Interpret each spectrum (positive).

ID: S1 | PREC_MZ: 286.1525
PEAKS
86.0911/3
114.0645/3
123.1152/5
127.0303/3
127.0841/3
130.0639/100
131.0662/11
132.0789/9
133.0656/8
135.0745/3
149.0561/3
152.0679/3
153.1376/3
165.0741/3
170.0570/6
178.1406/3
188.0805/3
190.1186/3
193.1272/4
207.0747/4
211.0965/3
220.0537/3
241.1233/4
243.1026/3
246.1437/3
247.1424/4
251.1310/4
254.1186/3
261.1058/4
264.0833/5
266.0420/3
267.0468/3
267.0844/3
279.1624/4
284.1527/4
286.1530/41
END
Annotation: Ion C16H20N3O2+, likely [M+H]+ of C16H19N3O2; structure open. It comes off at 192 s.
Peak formulas, by exact mass: 286.1530: C16H20N3O2+ (precursor) | 170.0570: C11H8NO+ | 132.0789: C9H10N+ | 130.0639: C9H8N+ | 123.1152: C9H15+

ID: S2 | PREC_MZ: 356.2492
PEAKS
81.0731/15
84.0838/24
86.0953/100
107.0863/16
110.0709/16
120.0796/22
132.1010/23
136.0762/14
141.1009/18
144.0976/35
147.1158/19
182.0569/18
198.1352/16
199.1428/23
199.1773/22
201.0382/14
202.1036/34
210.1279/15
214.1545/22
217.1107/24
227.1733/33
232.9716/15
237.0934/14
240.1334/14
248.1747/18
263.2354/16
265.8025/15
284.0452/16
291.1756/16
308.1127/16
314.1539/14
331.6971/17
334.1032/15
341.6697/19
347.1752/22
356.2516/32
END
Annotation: Low-mass fragments fit 107.0863 C8H11+, 86.0953 C5H12N+. Often a marker: 86.0953 (leucine or isoleucine immonium); isomers are possible. Formula: undetermined. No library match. It comes off at 192 s.

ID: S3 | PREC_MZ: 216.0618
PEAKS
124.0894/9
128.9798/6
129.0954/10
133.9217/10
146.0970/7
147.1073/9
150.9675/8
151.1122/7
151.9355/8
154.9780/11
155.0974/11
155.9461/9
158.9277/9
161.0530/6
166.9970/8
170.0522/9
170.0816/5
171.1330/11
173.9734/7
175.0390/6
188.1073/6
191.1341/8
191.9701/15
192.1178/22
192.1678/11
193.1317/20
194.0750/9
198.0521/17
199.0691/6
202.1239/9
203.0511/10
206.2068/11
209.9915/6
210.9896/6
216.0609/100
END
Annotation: Precursor loses H2O to 198.0521. Formula: undetermined. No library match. It comes off at 199 s.

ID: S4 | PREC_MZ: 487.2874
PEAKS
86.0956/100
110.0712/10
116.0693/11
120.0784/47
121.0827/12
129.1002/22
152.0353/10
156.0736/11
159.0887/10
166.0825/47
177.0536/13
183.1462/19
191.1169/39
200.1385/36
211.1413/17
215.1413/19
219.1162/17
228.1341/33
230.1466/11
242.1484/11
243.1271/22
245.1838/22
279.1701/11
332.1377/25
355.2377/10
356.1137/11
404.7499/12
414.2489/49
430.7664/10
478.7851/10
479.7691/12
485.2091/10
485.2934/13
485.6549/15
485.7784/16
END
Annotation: Low-mass fragments fit 116.0693 C5H10NO2+, 86.0956 C5H12N+. Often a marker: 86.0956 (leucine or isoleucine immonium); isomers are possible. Formula: undetermined. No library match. It comes off at 201 s.

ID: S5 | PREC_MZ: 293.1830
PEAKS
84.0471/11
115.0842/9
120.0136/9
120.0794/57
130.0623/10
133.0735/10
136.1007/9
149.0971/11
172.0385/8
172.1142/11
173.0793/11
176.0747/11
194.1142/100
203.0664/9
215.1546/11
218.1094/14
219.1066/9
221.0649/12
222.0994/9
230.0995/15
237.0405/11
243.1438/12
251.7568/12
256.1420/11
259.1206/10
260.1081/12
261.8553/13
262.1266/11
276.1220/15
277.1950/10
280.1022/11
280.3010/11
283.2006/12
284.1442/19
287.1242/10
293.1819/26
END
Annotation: Ion formula probably C16H25N2O3+. A better scan would help confirm this. Some main peaks are unassigned, so the spectrum may be mixed. It comes off at 201 s.

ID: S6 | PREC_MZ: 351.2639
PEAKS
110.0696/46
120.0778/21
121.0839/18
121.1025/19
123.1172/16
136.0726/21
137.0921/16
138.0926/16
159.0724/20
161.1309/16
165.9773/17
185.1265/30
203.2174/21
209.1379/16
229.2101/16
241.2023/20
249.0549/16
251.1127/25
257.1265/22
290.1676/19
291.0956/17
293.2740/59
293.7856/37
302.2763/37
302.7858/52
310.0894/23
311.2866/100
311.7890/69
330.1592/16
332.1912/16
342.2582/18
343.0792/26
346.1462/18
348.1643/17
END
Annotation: Low-mass fragments fit 123.1172 C9H15+, 121.0839 C5H13O3+. Formula: undetermined. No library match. It comes off at 203 s.

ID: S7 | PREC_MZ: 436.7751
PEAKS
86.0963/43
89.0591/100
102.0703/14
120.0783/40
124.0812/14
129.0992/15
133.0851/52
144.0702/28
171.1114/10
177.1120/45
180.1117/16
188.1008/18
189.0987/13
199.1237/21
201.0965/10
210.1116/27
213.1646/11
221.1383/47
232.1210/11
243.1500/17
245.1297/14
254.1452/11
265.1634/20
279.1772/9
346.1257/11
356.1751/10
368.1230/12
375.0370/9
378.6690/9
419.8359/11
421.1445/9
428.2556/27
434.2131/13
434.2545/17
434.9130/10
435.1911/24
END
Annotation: Low-mass fragments fit 89.0591 C4H9O2+, 86.0963 C5H12N+. Often a marker: 89.0591 (polyethylene glycol unit), 86.0963 (leucine or isoleucine immonium); isomers are possible. Formula: undetermined. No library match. It comes off at 216 s.

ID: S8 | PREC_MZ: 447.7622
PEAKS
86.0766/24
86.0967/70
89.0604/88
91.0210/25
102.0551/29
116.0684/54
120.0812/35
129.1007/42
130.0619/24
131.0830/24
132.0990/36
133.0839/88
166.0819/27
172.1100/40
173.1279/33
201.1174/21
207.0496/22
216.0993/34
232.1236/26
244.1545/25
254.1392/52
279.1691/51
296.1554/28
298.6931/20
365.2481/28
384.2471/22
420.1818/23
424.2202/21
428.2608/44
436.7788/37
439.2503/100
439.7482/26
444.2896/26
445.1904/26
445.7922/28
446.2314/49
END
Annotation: Low-mass fragments fit 116.0684 C5H10NO2+, 102.0551 C4H8NO2+, 89.0604 C4H9O2+, 86.0967 C5H12N+. Often a marker: 89.0604 (polyethylene glycol unit), 86.0967 (leucine or isoleucine immonium); isomers are possible. Formula: undetermined. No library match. It comes off at 217 s.

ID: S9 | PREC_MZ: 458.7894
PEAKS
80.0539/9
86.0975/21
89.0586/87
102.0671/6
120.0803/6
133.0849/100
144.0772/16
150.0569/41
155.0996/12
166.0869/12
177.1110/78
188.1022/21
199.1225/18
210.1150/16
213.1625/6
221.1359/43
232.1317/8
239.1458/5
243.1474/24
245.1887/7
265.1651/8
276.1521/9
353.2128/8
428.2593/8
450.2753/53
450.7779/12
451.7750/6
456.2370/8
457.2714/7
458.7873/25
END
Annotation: Low-mass fragments fit 120.0803 C8H10N+, 89.0586 C4H9O2+. Often a marker: 89.0586 (polyethylene glycol unit); isomers are possible. Formula: undetermined. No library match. It comes off at 220 s.

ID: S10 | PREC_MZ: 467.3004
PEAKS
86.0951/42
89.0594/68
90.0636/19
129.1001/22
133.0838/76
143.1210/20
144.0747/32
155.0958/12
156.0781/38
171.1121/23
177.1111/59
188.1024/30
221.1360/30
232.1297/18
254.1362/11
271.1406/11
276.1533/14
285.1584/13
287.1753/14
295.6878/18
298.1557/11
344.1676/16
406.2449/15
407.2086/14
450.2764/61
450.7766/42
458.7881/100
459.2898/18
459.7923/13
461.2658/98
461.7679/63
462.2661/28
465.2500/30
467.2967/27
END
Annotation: Low-mass fragments fit 89.0594 C4H9O2+, 86.0951 C5H12N+. Often a marker: 89.0594 (polyethylene glycol unit), 86.0951 (leucine or isoleucine immonium); isomers are possible. Formula: undetermined. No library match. It comes off at 220 s.

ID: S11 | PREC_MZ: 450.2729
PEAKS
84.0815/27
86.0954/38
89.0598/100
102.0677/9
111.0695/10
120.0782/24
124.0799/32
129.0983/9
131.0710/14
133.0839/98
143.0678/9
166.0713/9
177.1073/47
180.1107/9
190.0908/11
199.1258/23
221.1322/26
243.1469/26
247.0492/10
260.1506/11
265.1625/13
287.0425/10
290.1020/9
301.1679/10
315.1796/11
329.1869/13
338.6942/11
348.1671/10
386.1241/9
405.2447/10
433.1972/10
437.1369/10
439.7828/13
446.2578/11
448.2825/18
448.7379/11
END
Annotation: Low-mass fragments fit 89.0598 C4H9O2+, 86.0954 C5H12N+, 84.0815 C5H10N+. Often a marker: 89.0598 (polyethylene glycol unit), 86.0954 (leucine or isoleucine immonium), 84.0815 (lysine or pipecolate immonium); isomers are possible. Formula: undetermined. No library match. It comes off at 221 s.

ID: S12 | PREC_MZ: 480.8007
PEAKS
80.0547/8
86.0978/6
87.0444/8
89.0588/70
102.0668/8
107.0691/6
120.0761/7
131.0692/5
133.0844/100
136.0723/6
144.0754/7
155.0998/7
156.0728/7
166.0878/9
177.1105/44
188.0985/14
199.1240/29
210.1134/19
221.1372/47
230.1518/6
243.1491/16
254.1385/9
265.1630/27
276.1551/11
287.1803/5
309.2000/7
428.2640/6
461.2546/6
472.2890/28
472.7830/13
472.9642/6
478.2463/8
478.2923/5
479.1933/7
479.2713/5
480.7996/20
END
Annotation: Low-mass fragments fit 107.0691 C4H11O3+, 89.0588 C4H9O2+, 87.0444 C4H7O2+. Often a marker: 89.0588 (polyethylene glycol unit); isomers are possible. Formula: undetermined. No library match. It comes off at 225 s.

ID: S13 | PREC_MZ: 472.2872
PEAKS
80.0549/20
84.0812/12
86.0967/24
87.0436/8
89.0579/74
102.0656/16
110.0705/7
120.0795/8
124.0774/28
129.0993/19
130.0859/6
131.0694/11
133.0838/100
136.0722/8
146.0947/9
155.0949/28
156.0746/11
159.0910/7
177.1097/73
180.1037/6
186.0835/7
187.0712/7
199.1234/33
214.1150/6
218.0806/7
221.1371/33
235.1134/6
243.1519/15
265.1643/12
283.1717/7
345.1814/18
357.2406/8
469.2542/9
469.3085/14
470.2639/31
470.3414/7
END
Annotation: Low-mass fragments fit 89.0579 C4H9O2+, 87.0436 C4H7O2+, 86.0967 C5H12N+, 84.0812 C5H10N+. Often a marker: 89.0579 (polyethylene glycol unit), 86.0967 (leucine or isoleucine immonium); isomers are possible. Formula: undetermined. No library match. It comes off at 225 s.

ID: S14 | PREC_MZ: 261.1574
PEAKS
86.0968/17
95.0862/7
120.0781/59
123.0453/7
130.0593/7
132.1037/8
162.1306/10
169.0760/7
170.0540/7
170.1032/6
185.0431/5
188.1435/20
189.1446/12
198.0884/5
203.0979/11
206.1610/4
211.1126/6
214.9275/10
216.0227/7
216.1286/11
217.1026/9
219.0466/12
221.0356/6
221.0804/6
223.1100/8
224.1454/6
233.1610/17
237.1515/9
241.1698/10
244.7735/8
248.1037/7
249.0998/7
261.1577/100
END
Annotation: Ion formula probably C15H21N2O2+. It comes off at 225 s.

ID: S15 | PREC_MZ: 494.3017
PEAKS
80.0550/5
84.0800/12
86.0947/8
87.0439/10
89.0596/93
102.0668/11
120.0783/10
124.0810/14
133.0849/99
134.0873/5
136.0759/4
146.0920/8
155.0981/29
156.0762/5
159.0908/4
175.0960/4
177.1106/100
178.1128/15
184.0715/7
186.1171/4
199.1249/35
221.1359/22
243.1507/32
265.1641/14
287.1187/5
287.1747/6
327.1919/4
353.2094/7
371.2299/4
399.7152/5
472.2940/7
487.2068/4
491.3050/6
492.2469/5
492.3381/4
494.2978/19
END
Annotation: Low-mass fragments fit 89.0596 C4H9O2+, 87.0439 C4H7O2+, 86.0947 C5H12N+, 84.0800 C5H10N+. Often a marker: 89.0596 (polyethylene glycol unit); isomers are possible. Formula: undetermined. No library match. It comes off at 229 s.

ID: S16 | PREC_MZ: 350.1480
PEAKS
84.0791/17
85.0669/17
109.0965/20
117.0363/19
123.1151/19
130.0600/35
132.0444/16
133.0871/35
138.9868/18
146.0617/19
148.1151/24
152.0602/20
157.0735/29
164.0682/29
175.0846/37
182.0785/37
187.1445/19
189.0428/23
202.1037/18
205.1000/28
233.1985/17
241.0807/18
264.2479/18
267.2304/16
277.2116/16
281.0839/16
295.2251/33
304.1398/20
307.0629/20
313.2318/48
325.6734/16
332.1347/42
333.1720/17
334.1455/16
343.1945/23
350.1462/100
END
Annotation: The ion is C20H20N3O3+. A better scan would help confirm this. It comes off at 230 s.

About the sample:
Source: Mus musculus
Acquired on: maXis
Preparation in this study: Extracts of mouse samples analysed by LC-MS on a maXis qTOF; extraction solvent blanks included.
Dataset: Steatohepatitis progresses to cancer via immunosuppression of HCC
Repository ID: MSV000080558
